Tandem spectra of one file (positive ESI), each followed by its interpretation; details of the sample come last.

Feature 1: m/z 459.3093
238.1152 (19)
237.1114 (100) <C13H17O4+>
224.0973 (5)
223.0963 (38) <C12H15O4+>
220.1043 (7)
219.1008 (54) <C13H15O3+>
206.0890 (6)
205.0854 (31) <C12H13O3+>
195.0281 (12) <C9H7O5+>
165.0914 (7) <C10H13O2+>
Annotation: Best ion formula, uncertain: C28H43O5+. RT = 7.9 min

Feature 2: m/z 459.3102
238.1151 (17)
237.1110 (100) <C13H17O4+>
237.0780 (15)
223.0958 (18) <C12H15O4+>
220.1046 (8)
219.1012 (54) <C13H15O3+>
205.0851 (9) <C12H13O3+>
196.0307 (6)
195.0278 (54) <C9H7O5+>
147.1172 (3)
Annotation: Best ion formula, uncertain: C28H43O5+. RT = 7.9 min

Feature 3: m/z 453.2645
252.0907 (3)
251.0909 (7) <C13H15O5+>
237.1121 (34) <C13H17O4+>
237.0758 (9) <C12H13O5+>
220.1035 (3)
219.0998 (19)
196.0328 (7)
195.0287 (100) <C9H7O5+>
193.0112 (3)
147.1164 (4)
Annotation: Best ion formula, uncertain: C28H37O5+. RT = 8.0 min

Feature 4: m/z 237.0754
211.0222 (13)
209.0085 (5)
204.0753 (4)
196.0311 (6)
195.0284 (100) <C9H7O5+>
194.0147 (5)
193.0128 (48) <C9H5O5+>
177.0572 (4)
167.0334 (12) <C8H7O4+>
165.0218 (4)
Annotation: Best ion formula, uncertain: C12H13O5+. RT = 8.0 min.
Chance of each structure for C12H12O5 [M+H]+: Cc1c(O)c(C=O)c2c(c1O)C(=O)CC(C)O2 (in silico) 7%; CC=CC(=O)c1c(O)c(C)c(O)c(C=O)c1O (in silico) 6%; not listed 87%

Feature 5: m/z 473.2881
238.1147 (15)
237.1120 (100) <C13H17O4+>
220.1037 (8)
219.1016 (54) <C13H15O3+>
196.0327 (3)
195.0285 (28) <C9H7O5+>
177.0898 (4)
177.0552 (6) <C10H9O3+>
153.0545 (3)
147.1135 (3)
Annotation: Best ion formula, uncertain: C28H41O6+. RT = 8.1 min

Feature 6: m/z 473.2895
238.1140 (15)
237.1115 (100) <C13H17O4+>
220.1046 (9)
219.1008 (60) <C13H15O3+>
204.0783 (2)
196.0313 (2)
195.0277 (18) <C9H7O5+>
177.0908 (4)
177.0540 (6) <C10H9O3+>
153.0532 (5)
Annotation: Best ion formula, uncertain: C28H41O6+. RT = 8.1 min

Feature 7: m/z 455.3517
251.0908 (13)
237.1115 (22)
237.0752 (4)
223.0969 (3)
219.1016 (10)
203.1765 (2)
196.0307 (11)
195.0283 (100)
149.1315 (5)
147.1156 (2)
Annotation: Best ion formula, uncertain: C30H47O3+. Much of the strong signal is not assigned to this ion. RT = 8.2 min

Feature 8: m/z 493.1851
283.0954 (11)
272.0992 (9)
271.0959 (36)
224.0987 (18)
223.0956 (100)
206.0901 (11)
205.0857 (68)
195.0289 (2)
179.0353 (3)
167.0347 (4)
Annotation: No formula scored well. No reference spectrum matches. RT = 8.2 min

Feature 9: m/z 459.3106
441.3002 (4) <C28H41O4+>
238.1147 (17)
237.1118 (100) <C13H17O4+>
220.1044 (6)
219.1011 (40) <C13H15O3+>
196.0323 (2)
195.0278 (6) <C9H7O5+>
177.0545 (3)
Annotation: C28H43O5+; most likely C28H42O5 as [M+H]+. No structure assigned. RT = 8.2 min

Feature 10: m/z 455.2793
441.2998 (4)
251.1258 (4)
251.0914 (6) <C13H15O5+>
238.1156 (6)
237.1116 (100) <C13H17O4+>
220.1022 (3)
219.0999 (33)
196.0328 (5)
195.0282 (53) <C9H7O5+>
177.0558 (3)
Annotation: C28H39O5+; most likely C28H38O5 as [M+H]+. No structure assigned. Class: Prenol lipids. This scan alone may not settle the call. RT = 8.2 min.
Chance of each structure for C28H38O5 [M+H]+: Macrocarpal C, C=C1CCC2C(C3C1CCC3(C)C(CC(C)C)c1c(O)c(C=O)c(O)c(C=O)c1O)C2(C)C 19%; Euglobal IVa, CC1=CCCC2(C)Oc3c(C=O)c(O)c(C=O)c(O)c3C(CC(C)C)C2C2C(CC1)C2(C)C 7%; CC(C)CC1c2c(O)c(C=O)c(O)c(C=O)c2OC2CC3(CC21C)C(C(C)C)=CCCC3C 3%; not listed 71%

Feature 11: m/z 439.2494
237.1117 (28) <C13H17O4+>
237.0755 (22) <C12H13O5+>
223.0956 (41) <C12H15O4+>
219.1008 (15) <C13H15O3+>
205.0846 (28) <C12H13O3+>
203.1787 (12) <C15H23+>
196.0307 (10)
195.0284 (100) <C9H7O5+>
149.1310 (9)
135.1171 (13) <C10H15+>
Annotation: Best ion formula, uncertain: C27H35O5+. RT = 8.3 min

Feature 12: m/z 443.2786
239.1283 (8) <C13H19O4+>
237.1102 (11)
237.0751 (32) <C12H13O5+>
224.1015 (9)
223.0956 (100) <C12H15O4+>
205.0854 (68) <C12H13O3+>
203.1821 (9)
196.0320 (13)
195.0286 (99) <C9H7O5+>
149.1295 (10)
Annotation: Best ion formula, uncertain: C27H39O5+. RT = 8.3 min

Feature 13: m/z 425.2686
425.2695 (10) <C27H37O4+ precursor>
275.1233 (3)
224.1002 (13)
223.0955 (100) <C12H15O4+>
215.1790 (4)
206.0869 (10)
205.0847 (57) <C12H13O3+>
173.1323 (3)
161.1346 (3)
147.1153 (3)
Annotation: Best ion formula, uncertain: C27H37O4+. This ion alone may not settle the call. RT = 8.4 min

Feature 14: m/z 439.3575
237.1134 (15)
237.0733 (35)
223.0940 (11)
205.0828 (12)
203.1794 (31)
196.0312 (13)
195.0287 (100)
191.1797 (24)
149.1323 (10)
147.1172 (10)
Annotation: Composition C30H47O2+; not identified further. Much of the strong signal is not assigned to this ion. RT = 8.4 min

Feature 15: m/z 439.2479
238.1144 (6)
238.0773 (7)
237.1113 (70) <C13H17O4+>
237.0768 (28)
220.1055 (7)
219.1009 (54) <C13H15O3+>
196.0316 (15)
195.0283 (100) <C9H7O5+>
177.0552 (7) <C10H9O3+>
145.1017 (6) <C11H13+>
Annotation: Best ion formula, uncertain: C27H35O5+. RT = 8.5 min

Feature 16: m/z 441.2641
238.1163 (4)
238.0774 (5)
237.1112 (27) <C13H17O4+>
237.0755 (32) <C12H13O5+>
220.1053 (3)
219.1002 (15) <C13H15O3+>
205.1946 (8) <C15H25+>
196.0325 (12)
195.0282 (100) <C9H7O5+>
121.1003 (6) <C9H13+>
Annotation: C27H37O5+; most likely C27H36O5 as [M+H]+. No structure assigned. RT = 8.6 min.
Chance of each structure: CC(C)CC1c2c(O)c(C=O)c(O)c(C=O)c2OC23CCC1(C)C2C1C(CC3C)C1(C)C as [M+H]+ 17%; CCCC1c2c(O)c(C=O)c(O)c(C=O)c2OC2(C)CCC3C(C=C(C)CCC12)C3(C)C as [M+H]+ 16%; CC(C)CC(c1c(O)c(C=O)c(O)c(C=O)c1O)C1CCC(C)(O)C2C1CCC1C2C1(C)C as [M+H-H2O]+ 6%; C=C1CCC2C(C3C1CCC3(C)Cc1c(O)c(C=O)c(O)c(C(=O)CCC)c1O)C2(C)C as [M+H]+ 3%; not listed 58%

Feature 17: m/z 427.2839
224.0987 (16)
223.0962 (100) <C12H15O4+>
206.0880 (9)
205.0856 (53) <C12H13O3+>
149.1308 (3)
Annotation: Best ion formula, uncertain: C27H39O4+. RT = 8.6 min

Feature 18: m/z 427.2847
224.0998 (11)
223.0957 (100) <C12H15O4+>
206.0885 (9)
205.0852 (58) <C12H13O3+>
177.0910 (3)
149.1320 (5) <C11H17+>
Annotation: Best ion formula, uncertain: C27H39O4+. RT = 8.6 min

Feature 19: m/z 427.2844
225.1019 (3)
225.0732 (2)
224.0994 (15)
223.0956 (100) <C12H15O4+>
206.0896 (13)
205.0853 (71) <C12H13O3+>
195.0264 (7)
183.0300 (10)
149.1326 (8) <C11H17+>
121.1010 (3)
Annotation: Best ion formula, uncertain: C27H39O4+. RT = 8.6 min

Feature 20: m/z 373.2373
239.1153 (3)
238.1132 (10)
237.1119 (100) <C13H17O4+>
220.1048 (9)
219.1011 (67) <C13H15O3+>
201.0917 (5)
181.0491 (2)
177.0903 (5) <C11H13O2+>
177.0554 (10)
173.0956 (3)
Annotation: C23H33O4+; most likely C23H32O4 as [M+H]+. No structure assigned. RT = 8.7 min

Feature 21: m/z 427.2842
224.0992 (23)
223.0963 (100) <C12H15O4+>
219.1000 (4)
206.0900 (13)
205.0855 (64) <C12H13O3+>
175.1481 (5) <C13H19+>
161.1349 (4)
147.1174 (10) <C11H15+>
Annotation: Best ion formula, uncertain: C27H39O4+. RT = 8.8 min

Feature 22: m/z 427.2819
425.2652 (5)
263.1172 (4)
224.1000 (13)
223.0961 (100) <C12H15O4+>
206.0890 (15)
205.0853 (58) <C12H13O3+>
203.0541 (4)
177.0913 (6) <C11H13O2+>
161.1340 (3)
147.1180 (4)
Annotation: Best ion formula, uncertain: C27H39O4+. RT = 8.9 min

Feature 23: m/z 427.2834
224.0986 (14)
223.0957 (100) <C12H15O4+>
206.0892 (6)
205.0851 (69) <C12H13O3+>
181.0494 (2)
177.0891 (4)
163.1454 (3)
135.1153 (5)
107.0851 (2)
Annotation: Best ion formula, uncertain: C27H39O4+. RT = 8.9 min

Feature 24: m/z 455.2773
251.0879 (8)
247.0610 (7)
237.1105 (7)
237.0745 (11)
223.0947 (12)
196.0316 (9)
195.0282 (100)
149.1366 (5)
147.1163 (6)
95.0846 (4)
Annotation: Small ions: 147.1163 C11H15+. No formula scored well. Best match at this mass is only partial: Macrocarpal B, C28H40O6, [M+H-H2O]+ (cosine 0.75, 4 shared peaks). RT = 9.0 min

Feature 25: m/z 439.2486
238.1153 (10)
237.1111 (81) <C13H17O4+>
237.0761 (21) <C12H13O5+>
219.1010 (47) <C13H15O3+>
196.0317 (10)
195.0281 (100) <C9H7O5+>
181.0476 (6)
177.0544 (6) <C10H9O3+>
161.1324 (14) <C12H17+>
147.1188 (8)
Annotation: Best ion formula, uncertain: C27H35O5+. RT = 9.0 min

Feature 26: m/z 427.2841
224.1006 (15)
223.1328 (9) <C13H19O3+>
223.0955 (100) <C12H15O4+>
206.0895 (7)
205.0864 (53) <C12H13O3+>
Annotation: Best ion formula, uncertain: C27H39O4+. RT = 9.2 min

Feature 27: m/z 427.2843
224.1001 (12)
223.0958 (100) <C12H15O4+>
206.0872 (8)
205.0854 (62) <C12H13O3+>
181.0499 (4)
177.0915 (3)
Annotation: Best ion formula, uncertain: C27H39O4+. RT = 9.2 min

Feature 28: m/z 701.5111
603.5367 (4)
577.5067 (11)
576.5071 (61)
575.5026 (100) <C37H67O4+>
365.0963 (5)
313.2725 (9) <C19H37O3+>
263.2354 (8) <C18H31O+>
239.2338 (5)
183.0397 (7)
109.1025 (8)
Annotation: Tentatively 1-palmitoyl-2-linoleoyl-glycero-3-phosphoethanol, CCCCCC=CCC=CCCCCCCCC(=O)OC(COC(=O)CCCCCCCCCCCCCCC)COP(=O)(O)OCC or a related isomer (C39H73O8P, [M+H]+). Class: Glycerophospholipids. This scan alone may not settle the call. RT = 9.4 min.
Chance of each structure for C39H73O8P [M+H]+: 1-palmitoyl-2-linoleoyl-glycero-3-phosphoethanol, CCCCCC=CCC=CCCCCCCCC(=O)OC(COC(=O)CCCCCCCCCCCCCCC)COP(=O)(O)OCC 61%; CCCCCC=CCC=CCCCCCCCC(=O)OCC(COP(=O)(O)OCC)OC(=O)CCCCCCCCCCCCCCC 10%; CCCCCC=CCC=CCCCCCCCC(=O)OC(COC(=O)C(C)CCCCCCCCCCCCC)COP(=O)(O)OCC 6%; CCCCCCCC=CCCCCCCCC(=O)OCC(COP(=O)(O)OCC)OC(=O)CCCCCCCC=CCCCCCCC 4%; CCCCCC=CCCCCCCCC(=O)OCC(COP(=O)(O)OCC)OC(=O)CCCCCCCC=CCCCCCCCCC 3%; not listed 16%

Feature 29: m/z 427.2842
224.0995 (13)
223.0961 (100) <C12H15O4+>
206.0885 (9)
205.0855 (71) <C12H13O3+>
177.0891 (3)
Annotation: Best ion formula, uncertain: C27H39O4+. RT = 9.5 min

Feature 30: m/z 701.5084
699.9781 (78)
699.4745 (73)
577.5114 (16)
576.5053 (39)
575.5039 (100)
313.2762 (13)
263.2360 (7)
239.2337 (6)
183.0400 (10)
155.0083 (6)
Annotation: Best ion formula, uncertain: C39H74O8P+. This scan alone may not settle the call. RT = 9.5 min

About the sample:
Source given for the study: food metagenome
MS platform: maXis
Study design: Global FoodOmics survey of fruit and vegetable metabolomes from many different foods, extracted with ethanol and profiled by untargeted LC-MS/MS. Each food item is a separate sample, with blanks and a standard mix as controls.
Extract: ethanol
Treatment: raw
Material: Red Guava
Method: dilution 1x
Title: GFOP - Food - Plate16 fruit/veg
